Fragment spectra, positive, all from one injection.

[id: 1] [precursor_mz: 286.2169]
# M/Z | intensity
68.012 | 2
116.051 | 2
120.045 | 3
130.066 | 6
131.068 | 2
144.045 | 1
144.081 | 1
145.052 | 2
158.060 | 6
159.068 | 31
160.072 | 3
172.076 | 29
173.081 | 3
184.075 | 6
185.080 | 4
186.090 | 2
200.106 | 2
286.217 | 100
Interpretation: Tentatively 2-Decyl-1H-quinolin-4-one, CCCCCCCCCCc1cc(=O)c2ccccc2[nH]1 or a related isomer (C19H27NO, [M+H]+). Likely class: Quinolines and derivatives. (p = 0.59). Retention 933 s.
Assigned peaks: 286.217 = C19H28NO+ (precursor); 200.106 = C13H14NO+ (loss of C6H14); 172.076 = C11H10NO+; 159.068 = C10H9NO+•; 158.060 = C10H8NO+; 144.045 = C9H6NO+; 120.045 = C7H6NO+
Possible structures for C19H27NO [M+H]+ (probability): 2-Decyl-1H-quinolin-4-one, CCCCCCCCCCc1cc(=O)c2ccccc2[nH]1, p=0.59; other, p=0.41

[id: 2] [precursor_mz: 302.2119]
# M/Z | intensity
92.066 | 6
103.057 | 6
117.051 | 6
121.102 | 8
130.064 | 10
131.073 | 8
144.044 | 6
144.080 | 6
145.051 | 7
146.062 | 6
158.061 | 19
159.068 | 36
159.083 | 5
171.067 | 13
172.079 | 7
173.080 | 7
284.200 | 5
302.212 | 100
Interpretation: Likely formula C19H27NO2 ([M+H]+, ion C19H28NO2+). Retention 933 s.

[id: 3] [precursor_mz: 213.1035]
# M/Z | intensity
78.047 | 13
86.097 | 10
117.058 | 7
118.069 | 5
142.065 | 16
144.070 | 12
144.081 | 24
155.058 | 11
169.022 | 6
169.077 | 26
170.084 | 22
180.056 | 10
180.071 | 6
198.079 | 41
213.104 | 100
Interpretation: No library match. No formula scored well. Small ions: 144.081 C10H10N+, 142.065 C10H8N+. Retention 933 s.

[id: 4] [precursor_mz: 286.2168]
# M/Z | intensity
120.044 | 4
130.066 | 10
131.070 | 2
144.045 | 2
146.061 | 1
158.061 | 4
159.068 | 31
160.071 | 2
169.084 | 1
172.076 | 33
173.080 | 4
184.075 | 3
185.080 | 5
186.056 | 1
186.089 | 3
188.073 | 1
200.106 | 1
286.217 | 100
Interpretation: Tentatively 2-Decyl-1H-quinolin-4-one, CCCCCCCCCCc1cc(=O)c2ccccc2[nH]1 or a related isomer (C19H27NO, [M+H]+). (p = 0.59). Retention 934 s.
Assigned peaks: 286.217 = C19H28NO+ (precursor); 172.076 = C11H10NO+; 159.068 = C10H9NO+•; 158.061 = C10H8NO+; 144.045 = C9H6NO+; 130.066 = C9H8N+; 120.044 = C7H6NO+
Possible structures for C19H27NO [M+H]+ (probability): 2-Decyl-1H-quinolin-4-one, CCCCCCCCCCc1cc(=O)c2ccccc2[nH]1, p=0.59; other, p=0.41

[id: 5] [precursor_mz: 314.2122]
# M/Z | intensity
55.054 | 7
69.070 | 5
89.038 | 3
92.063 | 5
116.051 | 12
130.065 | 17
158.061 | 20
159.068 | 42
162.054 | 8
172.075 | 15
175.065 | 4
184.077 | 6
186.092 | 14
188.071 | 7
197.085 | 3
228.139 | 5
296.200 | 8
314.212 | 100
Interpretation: Likely formula C20H27NO2 ([M+H]+, ion C20H28NO2+). A better scan would help confirm this. (p = 0.77). Retention 934 s.
Assigned peaks: 314.212 = C20H28NO2+ (precursor); 296.200 = C20H26NO+ (loss of H2O); 228.139 = C15H18NO+ (loss of C5H10O); 188.071 = C11H10NO2+; 186.092 = C12H12NO+; 159.068 = C10H9NO+•; 130.065 = C9H8N+; 92.063 = C7H8+•; 89.038 = C7H5+; 69.070 = C5H9+; 55.054 = C4H7+
Possible structures for C20H27NO2 [M+H]+ (probability): 1-hydroxy-2-[(Z)-undec-4-enyl]quinolin-4-one, CCCCCCC=CCCCc1cc(=O)c2ccccc2n1O, p=0.06; 2-(10-oxoundecyl)-1H-quinolin-4-one, CC(=O)CCCCCCCCCc1cc(=O)c2ccccc2[nH]1, p=0.04; other, p=0.90

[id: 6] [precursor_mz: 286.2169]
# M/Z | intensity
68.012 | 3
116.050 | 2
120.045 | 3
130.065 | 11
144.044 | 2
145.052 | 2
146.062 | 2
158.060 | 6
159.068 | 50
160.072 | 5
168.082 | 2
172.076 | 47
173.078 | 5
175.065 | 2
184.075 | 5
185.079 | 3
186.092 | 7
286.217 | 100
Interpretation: Tentatively 2-Decyl-1H-quinolin-4-one, CCCCCCCCCCc1cc(=O)c2ccccc2[nH]1 or a related isomer (C19H27NO, [M+H]+). Likely class: Quinolines and derivatives. (p = 0.59). Retention 934 s.
Assigned peaks: 286.217 = C19H28NO+ (precursor); 186.092 = C12H12NO+; 172.076 = C11H10NO+; 159.068 = C10H9NO+•; 158.060 = C10H8NO+; 130.065 = C9H8N+; 120.045 = C7H6NO+; 116.050 = C8H6N+; 68.012 = C3H2NO+
Possible structures for C19H27NO [M+H]+ (probability): 2-Decyl-1H-quinolin-4-one, CCCCCCCCCCc1cc(=O)c2ccccc2[nH]1, p=0.59; other, p=0.41

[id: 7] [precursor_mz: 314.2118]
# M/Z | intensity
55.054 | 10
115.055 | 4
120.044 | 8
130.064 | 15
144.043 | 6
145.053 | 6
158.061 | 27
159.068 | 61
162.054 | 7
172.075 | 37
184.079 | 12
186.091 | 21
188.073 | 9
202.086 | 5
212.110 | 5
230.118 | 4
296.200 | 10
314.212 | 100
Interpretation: Likely formula C20H27NO2 ([M+H]+, ion C20H28NO2+). Likely class: Quinolines and derivatives. (p = 0.88). Retention 934 s.
Assigned peaks: 314.212 = C20H28NO2+ (precursor); 296.200 = C20H26NO+ (loss of H2O); 230.118 = C14H16NO2+ (loss of C6H12); 202.086 = C12H12NO2+; 186.091 = C12H12NO+; 172.075 = C11H10NO+; 162.054 = C9H8NO2+; 159.068 = C10H9NO+•; 158.061 = C10H8NO+; 120.044 = C7H6NO+; 55.054 = C4H7+
Possible structures for C20H27NO2 [M+H]+ (probability): 2-((Z)-undec-4'-enyl)-4-hydroxyquinoline N-oxide, CCCCCCC=CCCCc1cc(O)c2ccccc2[n+]1[O-], p=0.30; other, p=0.70

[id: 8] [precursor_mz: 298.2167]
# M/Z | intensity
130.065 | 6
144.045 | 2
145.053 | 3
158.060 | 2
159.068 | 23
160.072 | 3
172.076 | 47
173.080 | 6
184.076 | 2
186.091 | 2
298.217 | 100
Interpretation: Tentatively CCCCCCCCC=CCc1cc(=O)c2ccccc2[nH]1 or a related isomer (C20H27NO, [M+H]+). Likely class: Quinolines and derivatives. (p = 0.52). Retention 935 s.
Assigned peaks: 298.217 = C20H28NO+ (precursor); 184.076 = C12H10NO+; 172.076 = C11H10NO+; 159.068 = C10H9NO+•; 158.060 = C10H8NO+; 144.045 = C9H6NO+; 130.065 = C9H8N+
Possible structures for C20H27NO [M+H]+ (probability): CCCCCCCCC=CCc1cc(=O)c2ccccc2[nH]1, p=0.52; 2-[(E)-dec-1-enyl]-1-methylquinolin-4-one, CCCCCCCCC=Cc1cc(=O)c2ccccc2n1C, p=0.06; 2-octyl-1-prop-1-enylquinolin-4-one, CC=Cn1c(CCCCCCCC)cc(=O)c2ccccc21, p=0.04; other, p=0.38

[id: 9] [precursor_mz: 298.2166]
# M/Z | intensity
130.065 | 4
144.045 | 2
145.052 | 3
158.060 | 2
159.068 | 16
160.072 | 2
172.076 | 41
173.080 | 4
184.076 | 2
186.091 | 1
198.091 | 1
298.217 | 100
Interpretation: Tentatively CCCCCCCCC=CCc1cc(=O)c2ccccc2[nH]1 or a related isomer (C20H27NO, [M+H]+). Likely class: Quinolines and derivatives. (p = 0.52). Retention 935 s.
Assigned peaks: 298.217 = C20H28NO+ (precursor); 184.076 = C12H10NO+; 172.076 = C11H10NO+; 159.068 = C10H9NO+•; 158.060 = C10H8NO+; 144.045 = C9H6NO+; 130.065 = C9H8N+
Possible structures for C20H27NO [M+H]+ (probability): CCCCCCCCC=CCc1cc(=O)c2ccccc2[nH]1, p=0.52; 2-[(E)-dec-1-enyl]-1-methylquinolin-4-one, CCCCCCCCC=Cc1cc(=O)c2ccccc2n1C, p=0.06; 2-octyl-1-prop-1-enylquinolin-4-one, CC=Cn1c(CCCCCCCC)cc(=O)c2ccccc21, p=0.04; other, p=0.38

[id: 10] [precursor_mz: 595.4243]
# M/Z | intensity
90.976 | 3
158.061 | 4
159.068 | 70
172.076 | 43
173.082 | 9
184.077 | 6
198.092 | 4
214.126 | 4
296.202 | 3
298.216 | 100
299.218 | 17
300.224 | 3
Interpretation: Tentative composition C40H55N2O2+. (p = 0.62). Retention 936 s.
Assigned peaks: 298.216 = C20H28NO+; 184.077 = C12H10NO+; 172.076 = C11H10NO+; 159.068 = C10H9NO+•; 158.061 = C10H8NO+

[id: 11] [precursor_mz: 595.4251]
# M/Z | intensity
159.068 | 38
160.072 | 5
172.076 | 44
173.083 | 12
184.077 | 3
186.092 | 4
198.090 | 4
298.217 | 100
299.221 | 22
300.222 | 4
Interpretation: Tentative composition C40H55N2O2+. (p = 0.62). Retention 936 s.
Assigned peaks: 298.217 = C20H28NO+; 173.083 = C11H11NO+•; 172.076 = C11H10NO+; 159.068 = C10H9NO+•

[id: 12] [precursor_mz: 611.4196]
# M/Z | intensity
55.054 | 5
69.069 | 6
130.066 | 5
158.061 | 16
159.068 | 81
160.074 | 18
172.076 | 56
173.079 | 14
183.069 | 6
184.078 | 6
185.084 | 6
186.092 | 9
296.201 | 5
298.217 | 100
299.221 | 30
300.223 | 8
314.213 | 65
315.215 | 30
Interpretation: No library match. No formula scored well. Small ions: 130.066 C9H8N+, 55.054 C4H7+. Retention 937 s.

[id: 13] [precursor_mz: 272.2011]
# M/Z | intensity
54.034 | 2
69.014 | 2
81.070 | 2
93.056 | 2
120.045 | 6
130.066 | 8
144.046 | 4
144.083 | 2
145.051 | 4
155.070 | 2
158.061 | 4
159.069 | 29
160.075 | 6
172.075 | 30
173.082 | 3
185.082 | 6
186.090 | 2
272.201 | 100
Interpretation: Composition C18H26NO+; not identified further. A better scan would help confirm this. Retention 937 s.

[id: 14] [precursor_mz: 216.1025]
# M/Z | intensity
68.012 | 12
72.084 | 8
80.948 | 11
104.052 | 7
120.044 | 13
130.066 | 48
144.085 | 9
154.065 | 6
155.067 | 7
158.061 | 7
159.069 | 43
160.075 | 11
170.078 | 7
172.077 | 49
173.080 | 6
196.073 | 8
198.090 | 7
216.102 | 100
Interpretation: Composition C13H14NO2+; not identified further. A better scan would help confirm this. Retention 938 s.

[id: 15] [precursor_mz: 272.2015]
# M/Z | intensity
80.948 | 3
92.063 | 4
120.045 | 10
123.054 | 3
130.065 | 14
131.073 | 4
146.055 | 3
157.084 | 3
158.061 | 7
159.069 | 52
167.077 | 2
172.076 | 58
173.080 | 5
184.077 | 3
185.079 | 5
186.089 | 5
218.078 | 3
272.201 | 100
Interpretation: Likely 2-Nonylquinolin-4(1h)-One, CCCCCCCCCc1cc(=O)c2ccccc2[nH]1 (C18H25NO, [M+H]+). (p = 0.73). Retention 938 s.
Assigned peaks: 272.201 = C18H26NO+ (precursor); 172.076 = C11H10NO+; 159.069 = C10H9NO+•; 158.061 = C10H8NO+; 130.065 = C9H8N+; 120.045 = C7H6NO+
Possible structures for C18H25NO [M+H]+ (probability): 2-Nonylquinolin-4(1h)-One, CCCCCCCCCc1cc(=O)c2ccccc2[nH]1, p=0.73; other, p=0.27

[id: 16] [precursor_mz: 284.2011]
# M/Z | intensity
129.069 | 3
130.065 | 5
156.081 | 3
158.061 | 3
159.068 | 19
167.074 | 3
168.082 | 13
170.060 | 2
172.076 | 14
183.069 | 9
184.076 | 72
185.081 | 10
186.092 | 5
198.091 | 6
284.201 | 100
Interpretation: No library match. Tentative formulas, best first: C19H26NO+ (score 0.87, explains 71%). Top candidate: [M+H]+ of C19H25NO. Under C19H26NO+: fragment formulas: 198.091 C13H12NO+, 186.092 C12H12NO+, 184.076 C12H10NO+, 172.076 C11H10NO+, 168.082 C12H10N+, 156.081 C11H10N+, 130.065 C9H8N+, 129.069 C10H9+. Retention 939 s.

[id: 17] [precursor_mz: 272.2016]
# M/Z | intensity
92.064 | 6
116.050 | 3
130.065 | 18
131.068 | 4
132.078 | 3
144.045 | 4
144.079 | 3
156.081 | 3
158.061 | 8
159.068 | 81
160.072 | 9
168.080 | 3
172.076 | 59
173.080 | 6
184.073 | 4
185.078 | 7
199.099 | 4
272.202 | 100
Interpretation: Likely 2-Nonylquinolin-4(1h)-One, CCCCCCCCCc1cc(=O)c2ccccc2[nH]1 (C18H25NO, [M+H]+). Likely class: Quinolines and derivatives. (p = 0.73). Retention 939 s.
Assigned peaks: 272.202 = C18H26NO+ (precursor); 172.076 = C11H10NO+; 159.068 = C10H9NO+•; 158.061 = C10H8NO+; 144.045 = C9H6NO+; 130.065 = C9H8N+
Possible structures for C18H25NO [M+H]+ (probability): 2-Nonylquinolin-4(1h)-One, CCCCCCCCCc1cc(=O)c2ccccc2[nH]1, p=0.73; other, p=0.27

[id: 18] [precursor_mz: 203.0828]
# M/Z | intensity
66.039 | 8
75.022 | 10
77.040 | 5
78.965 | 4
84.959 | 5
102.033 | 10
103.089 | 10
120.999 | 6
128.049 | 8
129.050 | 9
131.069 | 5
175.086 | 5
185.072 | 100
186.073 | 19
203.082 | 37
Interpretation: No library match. No formula scored well. Mass differences fit H2O to 185.072. Small ions: 128.049 C9H6N+. Retention 940 s.

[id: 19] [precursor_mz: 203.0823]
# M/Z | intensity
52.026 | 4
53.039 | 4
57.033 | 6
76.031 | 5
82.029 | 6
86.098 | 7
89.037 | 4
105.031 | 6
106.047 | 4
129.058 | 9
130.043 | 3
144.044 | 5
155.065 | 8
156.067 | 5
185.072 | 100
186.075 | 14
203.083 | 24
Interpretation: Likely Vasicinone, O=c1c2ccccc2nc2n1CCC2O (C11H10N2O2, [M+H]+). Likely class: Diazanaphthalenes. A better scan would help confirm this. (p = 0.81). Retention 940 s.
Assigned peaks: 203.083 = C11H11N2O2+ (precursor); 185.072 = C11H9N2O+ (loss of H2O); 144.044 = C9H6NO+ (loss of C2H5NO); 82.029 = C4H4NO+; 57.033 = C3H5O+; 53.039 = C4H5+
Possible structures for C11H10N2O2 [M+H]+ (probability): Vasicinone, O=c1c2ccccc2nc2n1CCC2O, p=0.81; other, p=0.19

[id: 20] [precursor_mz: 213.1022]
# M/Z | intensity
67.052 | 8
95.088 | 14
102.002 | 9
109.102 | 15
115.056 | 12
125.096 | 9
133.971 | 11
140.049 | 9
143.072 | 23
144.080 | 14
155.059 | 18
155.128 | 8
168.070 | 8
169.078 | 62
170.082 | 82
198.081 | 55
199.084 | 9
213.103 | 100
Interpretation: Composition C13H13N2O+; not identified further. A better scan would help confirm this. Retention 941 s.

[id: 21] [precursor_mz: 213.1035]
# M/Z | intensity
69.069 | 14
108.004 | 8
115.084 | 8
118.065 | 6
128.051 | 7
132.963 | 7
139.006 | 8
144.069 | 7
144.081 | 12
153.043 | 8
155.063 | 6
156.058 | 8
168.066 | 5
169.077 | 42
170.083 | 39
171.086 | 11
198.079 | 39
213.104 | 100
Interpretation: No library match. No formula scored well. Small ions: 169.077 C11H9N2+, 144.081 C10H10N+, 118.065 C8H8N+, 69.069 C5H9+. Retention 943 s.

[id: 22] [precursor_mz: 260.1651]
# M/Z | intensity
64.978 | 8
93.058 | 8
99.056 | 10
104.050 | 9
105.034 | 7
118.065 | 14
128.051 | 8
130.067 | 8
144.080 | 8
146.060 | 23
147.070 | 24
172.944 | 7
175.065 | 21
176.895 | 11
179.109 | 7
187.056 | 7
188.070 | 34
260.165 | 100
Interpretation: [M+H]+ of C16H21NO2; best candidate, uncertain: 2-heptyl-3-hydroxy-4(1H)-Quinolone, CCCCCCCc1nc2ccccc2c(O)c1O. Retention 945 s.

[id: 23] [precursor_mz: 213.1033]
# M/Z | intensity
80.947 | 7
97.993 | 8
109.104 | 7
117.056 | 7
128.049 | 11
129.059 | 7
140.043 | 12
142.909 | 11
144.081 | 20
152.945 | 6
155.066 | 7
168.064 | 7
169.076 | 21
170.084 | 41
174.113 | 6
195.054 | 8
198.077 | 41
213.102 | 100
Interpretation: Composition C13H13N2O+; not identified further. A better scan would help confirm this. Retention 945 s.

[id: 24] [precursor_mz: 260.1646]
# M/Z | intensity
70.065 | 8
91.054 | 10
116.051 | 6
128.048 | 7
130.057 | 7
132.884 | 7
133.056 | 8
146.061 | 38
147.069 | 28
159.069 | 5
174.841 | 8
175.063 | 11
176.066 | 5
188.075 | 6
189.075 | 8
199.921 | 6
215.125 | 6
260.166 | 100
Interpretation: [M+H]+ of C16H21NO2; best candidate, uncertain: 2-heptyl-3-hydroxy-4(1H)-Quinolone, CCCCCCCc1nc2ccccc2c(O)c1O. Retention 945 s.

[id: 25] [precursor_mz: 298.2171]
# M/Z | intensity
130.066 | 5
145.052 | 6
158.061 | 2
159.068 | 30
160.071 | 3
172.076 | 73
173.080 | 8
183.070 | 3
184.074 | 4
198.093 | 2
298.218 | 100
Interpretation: Tentatively CCCCCCCCC=CCc1cc(=O)c2ccccc2[nH]1 or a related isomer (C20H27NO, [M+H]+). (p = 0.51). Retention 946 s.
Assigned peaks: 298.218 = C20H28NO+ (precursor); 172.076 = C11H10NO+; 159.068 = C10H9NO+•; 130.066 = C9H8N+
Possible structures for C20H27NO [M+H]+ (probability): CCCCCCCCC=CCc1cc(=O)c2ccccc2[nH]1, p=0.51; 2-[(E)-dec-1-enyl]-1-methylquinolin-4-one, CCCCCCCCC=Cc1cc(=O)c2ccccc2n1C, p=0.06; 2-octyl-1-prop-1-enylquinolin-4-one, CC=Cn1c(CCCCCCCC)cc(=O)c2ccccc21, p=0.04; other, p=0.39

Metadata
Source: Pseudomonas aeruginosa
Mass spectrometer: timsTOF Pro
Time: grown to OD600 about 2
Strain: isolate CH2690
Method: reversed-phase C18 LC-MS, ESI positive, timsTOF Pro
Medium: LB medium
Material: bacterial cell pellet
Extract: methanol
Title: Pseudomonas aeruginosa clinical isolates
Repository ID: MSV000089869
